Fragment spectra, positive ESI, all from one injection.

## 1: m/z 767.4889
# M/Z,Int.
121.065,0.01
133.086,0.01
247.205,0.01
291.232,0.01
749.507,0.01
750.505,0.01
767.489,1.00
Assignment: Likely formula C37H76O13 ([M+K]+, ion C37H76KO13+). Class: Organooxygen compounds. This ion alone may not settle the call. tR 1.4 min. CE 15.
Peak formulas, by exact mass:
  m/z 121.065 C8H9O+
  m/z 133.086 C6H13O3+
  m/z 247.205 C17H27O+
  m/z 291.232 C19H31O2+
  m/z 767.489 precursor

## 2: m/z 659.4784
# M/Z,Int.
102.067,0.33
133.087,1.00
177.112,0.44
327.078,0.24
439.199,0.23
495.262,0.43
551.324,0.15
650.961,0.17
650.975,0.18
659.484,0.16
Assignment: By mass alone: 133.087 C6H13O3+. Often a marker: 133.087 (polyethylene glycol unit); isomers are possible. The spectrum may be mixed. tR 1.5 min. CE 15.

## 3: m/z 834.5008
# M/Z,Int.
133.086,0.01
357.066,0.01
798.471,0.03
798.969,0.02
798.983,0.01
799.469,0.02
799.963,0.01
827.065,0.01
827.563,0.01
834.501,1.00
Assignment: Mass differences fit H2O + NH3 to 799.469. By mass alone: 133.086 C6H13O3+. Often a marker: 133.086 (polyethylene glycol unit); isomers are possible. tR 1.6 min. CE 15.

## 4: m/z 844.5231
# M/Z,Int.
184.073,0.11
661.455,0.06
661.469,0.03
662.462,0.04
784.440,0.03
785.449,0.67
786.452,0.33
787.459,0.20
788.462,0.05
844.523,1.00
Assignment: A weak lead: PC 38:6, C46H80NO8P, [M+K]+. This ion alone may not settle the call. tR 1.8 min. CE 15.
Peak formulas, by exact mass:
  m/z 785.449 C43H71KO8P+
  m/z 787.459 C42H71KNO8P+•
  m/z 844.523 precursor

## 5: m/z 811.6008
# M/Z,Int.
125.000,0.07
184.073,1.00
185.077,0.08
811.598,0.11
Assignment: Probably PC 38:4, C46H84NO8P, as [M+H]+. The selected precursor is its M+1 isotope peak. tR 1.8 min. CE 15.

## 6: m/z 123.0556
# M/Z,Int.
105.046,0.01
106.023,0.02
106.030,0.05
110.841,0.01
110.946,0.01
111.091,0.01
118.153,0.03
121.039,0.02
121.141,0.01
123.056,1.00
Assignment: Best ion formula, uncertain: C6H7N2O+. A better scan would help confirm this. tR 1.9 min. CE 15.

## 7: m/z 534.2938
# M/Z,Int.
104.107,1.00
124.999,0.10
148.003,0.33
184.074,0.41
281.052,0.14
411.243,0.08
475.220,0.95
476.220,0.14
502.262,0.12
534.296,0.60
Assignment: Probably LPC 16:0, C24H50NO7P, as [M+K]+. tR 1.9 min. CE 15.
Peak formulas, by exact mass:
  m/z 104.107 C5H14NO+
  m/z 411.243 C21H41KO3P+
  m/z 475.220 C21H41KO7P+
  m/z 476.220 C20H40KNO7P+
  m/z 534.296 precursor

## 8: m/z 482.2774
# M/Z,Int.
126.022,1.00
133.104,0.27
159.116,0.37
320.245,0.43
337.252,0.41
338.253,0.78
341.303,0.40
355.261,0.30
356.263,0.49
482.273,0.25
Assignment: By mass alone: 159.116 C12H15+. tR 2.1 min. CE 15.

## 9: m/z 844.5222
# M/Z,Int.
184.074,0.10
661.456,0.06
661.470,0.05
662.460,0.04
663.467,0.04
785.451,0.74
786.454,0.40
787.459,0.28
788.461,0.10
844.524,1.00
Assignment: Probably PC 38:6, C46H80NO8P, as [M+K]+. This ion alone may not settle the call. tR 2.5 min. CE 15.
Peak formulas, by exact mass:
  m/z 785.451 C43H71KO8P+
  m/z 787.459 C42H71KNO8P+•
  m/z 844.524 precursor

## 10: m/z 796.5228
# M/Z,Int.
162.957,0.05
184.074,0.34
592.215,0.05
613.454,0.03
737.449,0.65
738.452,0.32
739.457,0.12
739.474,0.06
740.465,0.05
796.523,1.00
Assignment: Probably PC 34:2, C42H80NO8P, as [M+K]+. This ion alone may not settle the call. tR 2.5 min. CE 15.
Peak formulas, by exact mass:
  m/z 162.957 C2H5KO4P+
  m/z 737.449 C39H71KO8P+
  m/z 740.465 C38H72KNO8P+
  m/z 796.523 precursor

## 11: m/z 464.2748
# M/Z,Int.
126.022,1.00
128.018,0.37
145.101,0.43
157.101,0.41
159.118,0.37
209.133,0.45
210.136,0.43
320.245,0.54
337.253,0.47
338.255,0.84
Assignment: By mass alone: 159.118 C12H15+, 157.101 C12H13+, 145.101 C11H13+. tR 2.7 min. CE 15.

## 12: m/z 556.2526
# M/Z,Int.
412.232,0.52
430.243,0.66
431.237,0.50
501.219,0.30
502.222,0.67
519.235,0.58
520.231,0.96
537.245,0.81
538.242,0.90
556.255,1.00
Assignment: Mass differences fit H2O to 538.242, 3 H2O to 502.222. tR 2.7 min. CE 15.

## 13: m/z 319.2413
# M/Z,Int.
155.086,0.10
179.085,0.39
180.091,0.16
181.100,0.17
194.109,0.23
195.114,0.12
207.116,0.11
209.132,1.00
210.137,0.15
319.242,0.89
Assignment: Best ion formula, uncertain: C24H31+. May be an in-source fragment. tR 2.8 min. CE 15.
Peak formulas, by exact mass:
  m/z 155.086 C12H11+
  m/z 179.085 C14H11+
  m/z 194.109 C15H14+•
  m/z 209.132 C16H17+
  m/z 319.242 precursor

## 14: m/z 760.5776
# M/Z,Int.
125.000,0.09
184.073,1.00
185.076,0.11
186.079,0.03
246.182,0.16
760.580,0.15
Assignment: Likely formula C42H82NO8P ([M+H]+, ion C42H83NO8P+). Class: Glycerophospholipids. A better scan would help confirm this. tR 2.8 min. CE 15.
Peak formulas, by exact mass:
  m/z 125.000 C2H6O4P+
  m/z 184.073 C5H15NO4P+
  m/z 760.580 precursor

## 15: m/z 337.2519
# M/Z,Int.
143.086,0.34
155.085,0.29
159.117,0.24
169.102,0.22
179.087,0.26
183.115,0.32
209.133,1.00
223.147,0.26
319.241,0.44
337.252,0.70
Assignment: Best ion formula, uncertain: C24H33O+. A better scan would help confirm this. tR 3.3 min. CE 15.
Peak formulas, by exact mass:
  m/z 143.086 C11H11+
  m/z 155.085 C12H11+
  m/z 159.117 C12H15+
  m/z 169.102 C13H13+
  m/z 209.133 C16H17+
  m/z 223.147 C17H19+
  m/z 319.241 C24H31+
  m/z 337.252 precursor

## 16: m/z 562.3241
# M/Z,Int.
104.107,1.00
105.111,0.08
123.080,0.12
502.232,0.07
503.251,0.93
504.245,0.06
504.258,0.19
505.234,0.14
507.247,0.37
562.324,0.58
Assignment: A weak lead: LPC 18:0, C26H54NO7P, [M+K]+. A better scan would help confirm this. tR 3.4 min. CE 15.
Peak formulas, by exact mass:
  m/z 104.107 C5H14NO+
  m/z 123.080 C8H11O+
  m/z 503.251 C23H45KO7P+
  m/z 562.324 precursor

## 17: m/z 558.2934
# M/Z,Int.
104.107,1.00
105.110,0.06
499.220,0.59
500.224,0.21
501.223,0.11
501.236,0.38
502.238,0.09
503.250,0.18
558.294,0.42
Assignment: A weak lead: LPC 18:2, C26H50NO7P, [M+K]+. tR 3.5 min. CE 15.
Peak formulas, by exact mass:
  m/z 104.107 C5H14NO+
  m/z 499.220 C23H41KO7P+
  m/z 501.236 C23H43KO7P+
  m/z 558.294 precursor

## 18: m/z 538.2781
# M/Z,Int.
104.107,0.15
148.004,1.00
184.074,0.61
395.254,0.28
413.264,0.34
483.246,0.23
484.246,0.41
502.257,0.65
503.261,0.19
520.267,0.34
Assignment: Mass differences fit 3 H2O to 484.246. By mass alone: 104.107 C5H14NO+. Often a marker: 104.107 (choline); isomers are possible. tR 3.5 min. CE 15.

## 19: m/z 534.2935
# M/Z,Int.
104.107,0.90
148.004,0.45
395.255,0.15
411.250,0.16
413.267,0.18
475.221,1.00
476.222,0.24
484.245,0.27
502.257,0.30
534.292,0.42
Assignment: Probably LPC 16:0, C24H50NO7P, as [M+K]+. tR 3.6 min. CE 15.
Peak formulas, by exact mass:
  m/z 104.107 C5H14NO+
  m/z 475.221 C21H41KO7P+
  m/z 534.292 precursor

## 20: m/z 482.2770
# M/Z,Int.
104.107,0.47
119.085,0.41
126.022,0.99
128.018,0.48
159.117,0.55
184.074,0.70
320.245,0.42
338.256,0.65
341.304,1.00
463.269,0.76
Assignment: By mass alone: 159.117 C12H15+, 119.085 C9H11+, 104.107 C5H14NO+. Often a marker: 104.107 (choline); isomers are possible. tR 3.7 min. CE 15.

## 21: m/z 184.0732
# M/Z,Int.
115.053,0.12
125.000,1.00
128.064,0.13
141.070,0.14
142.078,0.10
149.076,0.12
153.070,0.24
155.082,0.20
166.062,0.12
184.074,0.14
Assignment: Best ion formula, uncertain: C5H15NO4P+. A better scan would help confirm this. tR 3.8 min. CE 15.
Peak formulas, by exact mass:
  m/z 125.000 C2H6O4P+
  m/z 166.062 C5H13NO3P+
  m/z 184.074 precursor
Ranked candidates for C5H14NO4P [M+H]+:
  Phosphocholine, C[N+](C)(C)CCOP(=O)([O-])O (18%)
  something else (82%)

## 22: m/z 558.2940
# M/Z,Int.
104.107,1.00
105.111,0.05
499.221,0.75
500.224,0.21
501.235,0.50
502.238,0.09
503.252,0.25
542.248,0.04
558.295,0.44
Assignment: A weak lead: LPC 18:2, C26H50NO7P, [M+K]+. tR 4.0 min. CE 15.
Peak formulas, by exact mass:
  m/z 104.107 C5H14NO+
  m/z 499.221 C23H41KO7P+
  m/z 503.252 C23H45KO7P+
  m/z 558.295 precursor

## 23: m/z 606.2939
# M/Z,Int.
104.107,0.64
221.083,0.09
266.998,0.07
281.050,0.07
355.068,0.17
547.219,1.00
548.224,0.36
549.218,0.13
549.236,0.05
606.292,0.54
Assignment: The ion is C30H50KNO7P+. This ion alone may not settle the call. tR 4.1 min. CE 15.

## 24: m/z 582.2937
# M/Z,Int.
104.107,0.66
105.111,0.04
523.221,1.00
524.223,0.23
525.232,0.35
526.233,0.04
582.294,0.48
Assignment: Best ion formula, uncertain: C28H50KNO7P+. tR 4.1 min. CE 15.
Peak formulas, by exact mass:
  m/z 104.107 C5H14NO+
  m/z 523.221 C25H41KO7P+
  m/z 582.294 precursor

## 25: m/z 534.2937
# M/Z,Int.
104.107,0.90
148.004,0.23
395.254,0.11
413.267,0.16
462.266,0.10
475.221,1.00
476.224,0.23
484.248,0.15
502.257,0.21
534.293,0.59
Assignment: Probably LPC 16:0, C24H50NO7P, as [M+K]+. tR 4.1 min. CE 15.
Peak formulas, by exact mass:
  m/z 104.107 C5H14NO+
  m/z 475.221 C21H41KO7P+
  m/z 534.293 precursor

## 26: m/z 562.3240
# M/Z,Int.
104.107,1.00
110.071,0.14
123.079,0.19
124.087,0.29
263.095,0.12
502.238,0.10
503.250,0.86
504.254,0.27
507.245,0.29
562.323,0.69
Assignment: By mass alone: 110.071 C5H8N3+, 104.107 C5H14NO+. Often a marker: 104.107 (choline); isomers are possible. tR 4.2 min. CE 15.

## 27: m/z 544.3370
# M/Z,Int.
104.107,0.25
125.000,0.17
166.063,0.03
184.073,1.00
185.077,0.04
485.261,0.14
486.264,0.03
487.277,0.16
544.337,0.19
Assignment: Probably LPC 20:4, C28H50NO7P, as [M+H]+. tR 4.2 min. CE 15.
Peak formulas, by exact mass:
  m/z 104.107 C5H14NO+
  m/z 125.000 C2H6O4P+
  m/z 184.073 C5H15NO4P+
  m/z 544.337 precursor

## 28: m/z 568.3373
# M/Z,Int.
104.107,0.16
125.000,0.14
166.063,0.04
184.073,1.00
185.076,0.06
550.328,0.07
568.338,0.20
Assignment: A weak lead: LPC 22:6, C30H50NO7P, [M+H]+. tR 4.2 min. CE 15.
Peak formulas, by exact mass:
  m/z 104.107 C5H14NO+
  m/z 125.000 C2H6O4P+
  m/z 166.063 C5H13NO3P+
  m/z 184.073 C5H15NO4P+
  m/z 550.328 C30H49NO6P+
  m/z 568.338 precursor

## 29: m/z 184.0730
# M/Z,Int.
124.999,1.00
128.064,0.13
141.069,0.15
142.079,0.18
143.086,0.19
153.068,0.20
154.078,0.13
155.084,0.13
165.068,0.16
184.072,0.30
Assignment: Best ion formula, uncertain: C5H15NO4P+. May be an in-source fragment. tR 4.2 min. CE 15.

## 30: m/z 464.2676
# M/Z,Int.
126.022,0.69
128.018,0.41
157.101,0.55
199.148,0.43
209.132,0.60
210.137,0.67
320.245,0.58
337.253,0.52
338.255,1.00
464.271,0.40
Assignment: By mass alone: 157.101 C12H13+. tR 4.3 min. CE 15.

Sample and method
MS platform: Waters SYNAPT G2-S
